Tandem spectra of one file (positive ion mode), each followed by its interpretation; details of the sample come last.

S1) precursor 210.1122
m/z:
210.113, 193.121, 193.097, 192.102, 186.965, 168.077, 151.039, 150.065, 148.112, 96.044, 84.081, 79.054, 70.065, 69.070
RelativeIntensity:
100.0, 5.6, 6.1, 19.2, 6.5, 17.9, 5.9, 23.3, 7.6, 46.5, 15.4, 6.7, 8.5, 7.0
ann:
C11H16NO3+ precursor, -, -, C11H14NO2+ (H2O lost), -, -, C8H7O3+ (C3H9N lost), -, C10H14N+ (CH2O3 lost), C5H6NO+, C5H10N+, C6H7+, C4H8N+, C5H9+
ID: Likely formula C11H15NO3 ([M+H]+, ion C11H16NO3+). (p = 0.90). Eluted at 1.3 min.
Possible structures for C11H15NO3 [M+H]+ (probability): 0.10 Hydroxyphenamate, CCC(O)(COC(N)=O)c1ccccc1; 0.06 CN1C(=O)C2(C)C3CCC(O3)C2(C)C1=O; 0.05 3,14-dioxa-7-azatetracyclo[9.2.1.01,9.02,7]tetradecan-8-one, O=C1C2CC3CCC2(O3)C2OCCCN12; 0.79 not listed

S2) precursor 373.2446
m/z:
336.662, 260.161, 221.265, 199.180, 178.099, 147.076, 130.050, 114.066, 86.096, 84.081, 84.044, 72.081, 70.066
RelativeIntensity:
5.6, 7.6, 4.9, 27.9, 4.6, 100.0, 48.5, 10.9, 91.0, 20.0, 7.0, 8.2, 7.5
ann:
-, C11H22N3O4+, -, C11H23N2O+, -, C5H11N2O3+, C5H8NO3+, C4H8N3O+, C5H12N+, C5H10N+, C4H6NO+, C4H10N+, C4H8N+
ID: Tentatively Ile-Ile-Gln, CCC(C)C(N)C(=O)NC(C(=O)NC(CCC(N)=O)C(=O)O)C(C)CC or a related isomer (C17H32N4O5, [M+H]+). Likely class: Polypeptides. (p = 0.52). Eluted at 1.2 min.
Possible structures for C17H32N4O5 [M+H]+ (probability): 0.12 Leu-Leu-Gln, CC(C)CC(N)C(=O)NC(CC(C)C)C(=O)NC(CCC(N)=O)C(=O)O; 0.09 Ile-Ile-Gln, CCC(C)C(N)C(=O)NC(C(=O)NC(CCC(N)=O)C(=O)O)C(C)CC; 0.08 Leu-Ile-Gln, CCC(C)C(NC(=O)C(N)CC(C)C)C(=O)NC(CCC(N)=O)C(=O)O; 0.07 Ile-Leu-Gln, CCC(C)C(N)C(=O)NC(CC(C)C)C(=O)NC(CCC(N)=O)C(=O)O; 0.64 not listed

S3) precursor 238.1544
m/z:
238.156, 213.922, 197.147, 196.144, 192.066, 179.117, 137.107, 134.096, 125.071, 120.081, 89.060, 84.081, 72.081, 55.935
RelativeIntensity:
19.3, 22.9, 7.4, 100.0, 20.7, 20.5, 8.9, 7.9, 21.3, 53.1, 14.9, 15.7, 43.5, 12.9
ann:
C12H20N3O2+ precursor, -, -, C10H18N3O+ (C2H2O lost), -, C10H15N2O+ (C2H5NO lost), C8H13N2+, C9H12N+, C6H9N2O+, C8H10N+, -, C5H10N+, C4H10N+, -
ID: Likely formula C12H19N3O2 ([M+H]+, ion C12H20N3O2+). (p = 0.77). Eluted at 1.1 min.

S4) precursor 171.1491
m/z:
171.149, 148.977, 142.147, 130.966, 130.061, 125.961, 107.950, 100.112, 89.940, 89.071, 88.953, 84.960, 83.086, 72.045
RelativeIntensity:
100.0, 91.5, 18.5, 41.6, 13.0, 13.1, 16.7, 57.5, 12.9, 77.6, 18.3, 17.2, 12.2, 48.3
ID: Likely formula C9H18N2O ([M+H]+, ion C9H19N2O+). Eluted at 1.2 min.

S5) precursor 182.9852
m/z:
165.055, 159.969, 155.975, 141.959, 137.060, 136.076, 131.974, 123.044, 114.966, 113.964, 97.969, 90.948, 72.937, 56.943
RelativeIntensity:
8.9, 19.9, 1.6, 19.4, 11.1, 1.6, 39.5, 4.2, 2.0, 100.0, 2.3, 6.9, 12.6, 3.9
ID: Reads as inorganic or metal-containing ion. (p = 0.80). Eluted at 1.2 min.

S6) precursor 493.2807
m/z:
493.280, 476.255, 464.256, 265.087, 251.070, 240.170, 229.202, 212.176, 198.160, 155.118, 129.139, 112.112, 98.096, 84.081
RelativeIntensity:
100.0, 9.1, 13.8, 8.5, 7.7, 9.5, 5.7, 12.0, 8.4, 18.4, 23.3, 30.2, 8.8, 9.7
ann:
C28H37N4O4+ precursor, C28H34N3O4+ (NH3 lost), C27H34N3O4+ (CH3N lost), C17H13O3+, C16H11O3+, C12H22N3O2+, C11H25N4O+, C11H22N3O+, C10H20N3O+, C8H15N2O+, C7H17N2+, C7H14N+, C6H12N+, C5H10N+
ID: Tentatively O=C1C2c3cc(ccc3OC2c2ccc(O)cc2)C2CC(O)=NCCCN1CCCCNCCCN2 or a related isomer (C28H36N4O4, [M+H]+). Likely class: 2-arylbenzofuran flavonoids. (p = 0.52). Eluted at 1.3 min.
Possible structures for C28H36N4O4 [M+H]+ (probability): 0.42 O=C1C2c3cc(ccc3OC2c2ccc(O)cc2)C2CC(O)=NCCCN1CCCCNCCCN2; 0.13 O=C1CC2NCCCNCCCCN(CCCN1)C(=O)C1c3c(cccc32)OC1c1ccc(O)cc1; 0.06 O=C1CC2NCCCNCCCCN(CCCN1)C(=O)C=Cc1ccc(O)c(c1)Oc1ccc2cc1; 0.39 not listed

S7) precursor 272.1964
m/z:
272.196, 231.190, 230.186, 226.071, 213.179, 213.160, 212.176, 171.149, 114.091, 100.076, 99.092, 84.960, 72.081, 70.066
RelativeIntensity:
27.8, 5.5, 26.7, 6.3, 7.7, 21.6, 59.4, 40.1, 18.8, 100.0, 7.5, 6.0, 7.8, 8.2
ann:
C13H26N3O3+ precursor, -, C11H24N3O2+ (C2H2O lost), -, -, C11H21N2O2+ (C2H5NO lost), C11H22N3O+ (C2H4O2 lost), C9H19N2O+, C6H12NO+, C5H10NO+, C5H11N2+, -, C4H10N+, C4H8N+
ID: Tentatively N-[4-[3-acetamidopropyl(acetyl)amino]butyl]acetamide, CC(=O)NCCCCN(CCCNC(C)=O)C(C)=O (C13H25N3O3, [M+H]+). Likely class: Carboxylic acids and derivatives. (p = 0.56). Eluted at 1.1 min.
Possible structures for C13H25N3O3 [M+H]+ (probability): 0.56 N-[4-[3-acetamidopropyl(acetyl)amino]butyl]acetamide, CC(=O)NCCCCN(CCCNC(C)=O)C(C)=O; 0.44 not listed

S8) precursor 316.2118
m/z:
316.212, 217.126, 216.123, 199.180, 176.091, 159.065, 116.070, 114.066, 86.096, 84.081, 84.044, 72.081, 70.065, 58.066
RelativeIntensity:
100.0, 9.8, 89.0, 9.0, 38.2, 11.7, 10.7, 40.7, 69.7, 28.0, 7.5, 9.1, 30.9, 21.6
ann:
C16H30NO5+ precursor, -, C10H18NO4+, -, C7H14NO4+, C7H11O4+, -, -, C5H12N+, C5H10N+, C4H6NO+, C4H10N+, C4H8N+, C3H8N+
ID: Likely formula C16H29NO5 ([M+H]+, ion C16H30NO5+). (p = 0.71). Eluted at 1.4 min.
Possible structures for C16H29NO5 [M+H]+ (probability): 0.38 COC(=O)CCC(=O)OCCN1C(C)(C)CC(O)CC1(C)C; 0.13 C=C(CC(=O)OC)OOCCN1C(C)(C)CC(O)CC1(C)C; 0.04 CC1(C)CC(O)CC(C)(C)N1CCOC(=O)CCCC(=O)O (in silico); 0.45 not listed

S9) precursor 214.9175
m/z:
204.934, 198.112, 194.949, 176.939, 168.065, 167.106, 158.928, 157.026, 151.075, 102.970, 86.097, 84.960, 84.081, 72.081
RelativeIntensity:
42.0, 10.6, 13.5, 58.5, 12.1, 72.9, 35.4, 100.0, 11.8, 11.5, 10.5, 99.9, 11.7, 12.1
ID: Reads as inorganic or metal-containing ion. A better scan would help confirm this. (p = 0.78). Eluted at 1.3 min.

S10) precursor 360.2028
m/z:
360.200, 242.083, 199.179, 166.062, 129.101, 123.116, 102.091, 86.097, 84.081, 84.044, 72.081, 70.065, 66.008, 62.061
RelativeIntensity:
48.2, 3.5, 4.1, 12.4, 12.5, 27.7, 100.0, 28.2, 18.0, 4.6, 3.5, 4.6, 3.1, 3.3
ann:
C17H30NO7+ precursor, -, -, -, -, C9H15+, C5H12NO+, C5H12N+, C5H10N+, C4H6NO+, -, C4H8N+, -, -
ID: Likely formula C17H29NO7 ([M+H]+, ion C17H30NO7+). (p = 0.86). Eluted at 1.3 min.
Possible structures for C17H29NO7 [M+H]+ (probability): 0.13 CC1(C)CC(OC(=O)CC(CC(=O)O)C(=O)O)CC(C)(C)N1CCO (in silico); 0.87 not listed

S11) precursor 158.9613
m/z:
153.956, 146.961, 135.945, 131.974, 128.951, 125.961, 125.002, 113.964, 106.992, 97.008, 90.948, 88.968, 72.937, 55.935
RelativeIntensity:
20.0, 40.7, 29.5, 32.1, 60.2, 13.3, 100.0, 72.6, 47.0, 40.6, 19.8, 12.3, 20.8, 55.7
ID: Reads as inorganic or metal-containing ion. (p = 0.80). Eluted at 1.2 min.

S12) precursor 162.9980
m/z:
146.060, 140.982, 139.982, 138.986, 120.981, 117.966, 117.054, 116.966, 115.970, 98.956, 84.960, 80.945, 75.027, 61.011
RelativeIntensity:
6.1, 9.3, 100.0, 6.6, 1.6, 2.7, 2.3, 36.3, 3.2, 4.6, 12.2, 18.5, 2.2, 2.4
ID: Reads as inorganic or metal-containing ion. (p = 0.80). Eluted at 1.2 min.

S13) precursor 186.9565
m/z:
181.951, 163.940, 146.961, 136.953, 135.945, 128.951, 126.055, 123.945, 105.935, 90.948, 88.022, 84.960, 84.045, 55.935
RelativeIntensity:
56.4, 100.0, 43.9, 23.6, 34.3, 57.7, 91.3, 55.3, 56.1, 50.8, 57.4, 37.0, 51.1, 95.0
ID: Reads as inorganic or metal-containing ion. (p = 0.80). Eluted at 1.1 min.

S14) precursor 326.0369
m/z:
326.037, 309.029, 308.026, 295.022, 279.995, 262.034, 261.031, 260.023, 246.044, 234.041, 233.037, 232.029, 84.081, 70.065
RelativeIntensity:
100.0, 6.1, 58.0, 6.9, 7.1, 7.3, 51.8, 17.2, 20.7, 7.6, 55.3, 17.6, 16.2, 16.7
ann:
C11H12N5O3S2+ precursor, -, C11H10N5O2S2+ (H2O lost), -, C9H6N5O2S2+ (C2H6O lost), -, -, C10H6N5O2S+ (CH6OS lost), C10H8N5OS+ (CH4O2S lost), -, -, C9H6N5OS+ (C2H6O2S lost), -, C4H8N+
ID: Likely Urothion, CSc1c(C(O)CO)sc2nc3nc(N)[nH]c(=O)c3nc12 (C11H11N5O3S2, [M+H]+). Likely class: Pteridines and derivatives. (p = 0.77). Eluted at 1.3 min.
Possible structures for C11H11N5O3S2 [M+H]+ (probability): 0.77 Urothion, CSc1c(C(O)CO)sc2nc3nc(N)[nH]c(=O)c3nc12; 0.23 not listed

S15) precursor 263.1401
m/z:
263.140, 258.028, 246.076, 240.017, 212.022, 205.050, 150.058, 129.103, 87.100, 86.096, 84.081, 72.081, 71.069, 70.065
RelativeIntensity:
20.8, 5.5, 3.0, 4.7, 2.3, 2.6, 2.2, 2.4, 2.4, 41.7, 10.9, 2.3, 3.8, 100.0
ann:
C14H19N2O3+ precursor, -, -, -, -, -, -, -, -, C5H12N+, C5H10N+, -, -, C4H8N+
ID: Likely formula C14H18N2O3 ([M+H]+, ion C14H19N2O3+). (p = 0.76). Eluted at 1.3 min.

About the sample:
Source: Mus musculus
Mass spectrometer: Q Exactive
Preparation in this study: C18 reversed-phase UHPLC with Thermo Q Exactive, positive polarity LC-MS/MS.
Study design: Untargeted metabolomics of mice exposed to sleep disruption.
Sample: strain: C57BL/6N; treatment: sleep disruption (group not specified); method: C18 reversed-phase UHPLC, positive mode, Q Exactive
Dataset: ONR MouseStudy
Tags: Sleep disruption
